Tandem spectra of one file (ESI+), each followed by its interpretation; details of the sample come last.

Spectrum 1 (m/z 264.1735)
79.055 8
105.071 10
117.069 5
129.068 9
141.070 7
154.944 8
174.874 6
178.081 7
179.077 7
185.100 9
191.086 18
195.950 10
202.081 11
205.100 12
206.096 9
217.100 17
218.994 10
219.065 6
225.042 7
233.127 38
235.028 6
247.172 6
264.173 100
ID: Ion C19H22N+, likely [M+H]+ of C19H21N; structure open. Retention time: 4.2 min.

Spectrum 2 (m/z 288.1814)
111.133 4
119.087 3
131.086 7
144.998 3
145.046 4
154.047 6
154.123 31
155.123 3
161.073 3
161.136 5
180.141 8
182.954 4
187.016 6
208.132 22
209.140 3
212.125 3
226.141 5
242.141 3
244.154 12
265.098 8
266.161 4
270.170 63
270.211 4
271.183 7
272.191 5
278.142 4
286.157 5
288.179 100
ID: Neutral losses: H2O to 270.170. Formula candidates: C14H26NO5+, score 0.82. The first would be C14H25NO5 as [M+H]+. Assuming C14H26NO5+: peaks explained: 270.170 C14H24NO4+, 244.154 C12H22NO4+, 208.132 C12H18NO2+, 154.123 C9H16NO+, 131.086 C10H11+. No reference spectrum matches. Retention time: 2.1 min.

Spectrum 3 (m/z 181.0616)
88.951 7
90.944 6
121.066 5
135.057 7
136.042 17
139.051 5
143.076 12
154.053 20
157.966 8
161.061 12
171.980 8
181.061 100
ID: Ion formula C8H9N2O3+; adduct and structure open. A better scan would help confirm this. Retention time: 2.3 min.

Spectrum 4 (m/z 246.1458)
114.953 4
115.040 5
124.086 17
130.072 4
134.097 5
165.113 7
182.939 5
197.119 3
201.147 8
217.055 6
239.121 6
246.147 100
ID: Ion formula probably C13H21NNaO2+. This ion alone may not settle the call. Retention time: 4.1 min.

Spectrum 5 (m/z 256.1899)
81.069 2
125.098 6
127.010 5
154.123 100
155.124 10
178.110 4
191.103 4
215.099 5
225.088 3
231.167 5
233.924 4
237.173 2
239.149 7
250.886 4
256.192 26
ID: Ion formula probably C14H26NO3+. A better scan would help confirm this. Retention time: 4.1 min.

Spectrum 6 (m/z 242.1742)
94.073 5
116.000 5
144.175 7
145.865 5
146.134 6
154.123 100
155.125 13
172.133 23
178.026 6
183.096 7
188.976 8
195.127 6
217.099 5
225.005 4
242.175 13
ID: Ion formula probably C13H24NO3+. Confidence 0.61. Retention time: 3.8 min.
Assigned peaks: 144.175 = C9H22N+ (C4H2O3 lost); 154.123 = C9H16NO+ (C4H8O2 lost); 172.133 = C9H18NO2+ (C4H6O lost); 242.175 = C13H24NO3+ (precursor)

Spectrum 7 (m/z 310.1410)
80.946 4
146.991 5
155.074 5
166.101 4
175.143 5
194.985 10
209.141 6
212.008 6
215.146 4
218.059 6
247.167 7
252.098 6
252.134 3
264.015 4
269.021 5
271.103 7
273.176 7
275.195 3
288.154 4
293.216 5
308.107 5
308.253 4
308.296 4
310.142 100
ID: Ion formula C17H21NNaO3+; adduct and structure open. This ion alone may not settle the call. Retention time: 4.3 min.

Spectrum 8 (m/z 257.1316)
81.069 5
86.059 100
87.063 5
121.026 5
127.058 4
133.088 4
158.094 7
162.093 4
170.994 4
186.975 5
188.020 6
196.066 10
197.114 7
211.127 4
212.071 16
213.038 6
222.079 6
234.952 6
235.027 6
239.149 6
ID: Low-mass fragments fit 86.059 C4H8NO+, 81.069 C6H9+. Formula candidates: C12H21N2O2S+, score 0.17. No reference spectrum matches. Retention time: 1.9 min.

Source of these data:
Source: Homo sapiens
Acquired on: maXis impact HD
Study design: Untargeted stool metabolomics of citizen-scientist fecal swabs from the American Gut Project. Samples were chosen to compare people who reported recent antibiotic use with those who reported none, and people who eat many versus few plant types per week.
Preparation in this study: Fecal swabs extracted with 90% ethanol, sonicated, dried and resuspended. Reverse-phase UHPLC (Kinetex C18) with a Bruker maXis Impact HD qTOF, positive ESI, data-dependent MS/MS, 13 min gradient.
Extract: 90% ethanol-water
Material: stool (fecal swab)
Method: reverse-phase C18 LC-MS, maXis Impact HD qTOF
Study: American Gut Phase 1 - Metabolomics
